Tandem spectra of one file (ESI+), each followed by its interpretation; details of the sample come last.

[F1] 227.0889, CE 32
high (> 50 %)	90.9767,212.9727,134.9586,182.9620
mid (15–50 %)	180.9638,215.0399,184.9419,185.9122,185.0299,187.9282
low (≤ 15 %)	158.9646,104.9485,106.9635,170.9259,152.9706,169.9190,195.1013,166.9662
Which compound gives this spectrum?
Likely inorganic or metal-containing ion. Estimated probability 0.80. The spectrum may be mixed. It comes off at 18.3 min.

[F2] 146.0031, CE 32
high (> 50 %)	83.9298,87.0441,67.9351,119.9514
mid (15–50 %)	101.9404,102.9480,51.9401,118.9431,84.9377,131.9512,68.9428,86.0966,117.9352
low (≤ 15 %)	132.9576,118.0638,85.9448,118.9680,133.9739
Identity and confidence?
Likely inorganic or metal-containing ion. Estimated probability 0.80. It comes off at 18.2 min.

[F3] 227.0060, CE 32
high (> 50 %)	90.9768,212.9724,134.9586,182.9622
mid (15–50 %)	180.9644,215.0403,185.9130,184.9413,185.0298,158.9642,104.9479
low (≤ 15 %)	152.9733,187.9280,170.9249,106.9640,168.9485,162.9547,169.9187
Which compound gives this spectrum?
Likely inorganic or metal-containing ion. Estimated probability 0.80. The spectrum may be mixed. It comes off at 18.3 min.

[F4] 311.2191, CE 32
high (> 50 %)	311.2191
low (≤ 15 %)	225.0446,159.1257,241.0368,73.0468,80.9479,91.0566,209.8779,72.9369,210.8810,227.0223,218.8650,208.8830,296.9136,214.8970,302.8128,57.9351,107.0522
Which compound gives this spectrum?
Probably not a sample metabolite as such: magnesium adduct ion, MgC18H32ONa+. Estimated probability 0.97. It comes off at 18.3 min.

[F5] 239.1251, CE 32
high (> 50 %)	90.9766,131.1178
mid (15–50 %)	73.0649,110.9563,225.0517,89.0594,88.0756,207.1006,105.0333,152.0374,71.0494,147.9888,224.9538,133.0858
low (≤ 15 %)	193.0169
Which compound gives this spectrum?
Small ions: 133.0858 C6H13O3+, 131.1178 C6H15N2O+, 89.0594 C4H9O2+, 88.0756 C4H10NO+, 73.0649 C4H9O+, 71.0494 C4H7O+. Commonly read as 133.0858 (polyethylene glycol unit), 89.0594 (polyethylene glycol unit), though other structures fit. Formula: undetermined. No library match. The spectrum may be mixed. It comes off at 18.3 min.

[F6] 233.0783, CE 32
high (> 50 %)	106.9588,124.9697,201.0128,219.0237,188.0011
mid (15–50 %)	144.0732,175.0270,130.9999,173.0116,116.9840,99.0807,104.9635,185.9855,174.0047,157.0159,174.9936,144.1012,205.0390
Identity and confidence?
Mass differences fit C3H9N to 174.0047. Small ions: 99.0807 C6H11O+. Formula: undetermined. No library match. The spectrum may be mixed. It comes off at 18.2 min.

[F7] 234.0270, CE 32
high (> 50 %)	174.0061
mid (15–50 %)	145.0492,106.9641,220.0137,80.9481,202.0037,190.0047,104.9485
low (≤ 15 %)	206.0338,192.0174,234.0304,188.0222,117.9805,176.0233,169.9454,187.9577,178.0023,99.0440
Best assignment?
Mass differences fit C2H4O2 to 174.0061. Small ions: 99.0440 C5H7O2+. Formula: undetermined. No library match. The spectrum may be mixed. It comes off at 18.2 min.

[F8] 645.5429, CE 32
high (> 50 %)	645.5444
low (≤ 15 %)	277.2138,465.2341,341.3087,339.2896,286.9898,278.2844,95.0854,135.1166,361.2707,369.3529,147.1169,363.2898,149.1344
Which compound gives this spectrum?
Tentative composition C39H74NaO5+. Likely class: Glycerolipids. This scan alone may not settle the call. Estimated probability 0.71. It comes off at 18.3 min.
Peak formulas, by exact mass: 95.0854 = C7H11+ | 135.1166 = C10H15+ | 147.1169 = C11H15+ | 277.2138 = C16H30NaO2+ | 339.2896 = C21H39O3+ | 361.2707 = C21H38NaO3+ | 363.2898 = C23H39O3+ | 645.5444 = C39H74NaO5+ precursor

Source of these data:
Organism: Homo sapiens
MS platform: Thermo Q Exactive HF-X Orbitrap
Preparation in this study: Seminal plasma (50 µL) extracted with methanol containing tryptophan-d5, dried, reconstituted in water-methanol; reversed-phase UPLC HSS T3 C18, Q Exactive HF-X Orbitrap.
Sample metadata: material: seminal plasma; birth outcome: Not-live birth; clinical group: normal semen quality; chromatography: Reversed phase; Acquity UPLC HSS T3 C18 (100 x 2.1mm, 1.8um)
Project: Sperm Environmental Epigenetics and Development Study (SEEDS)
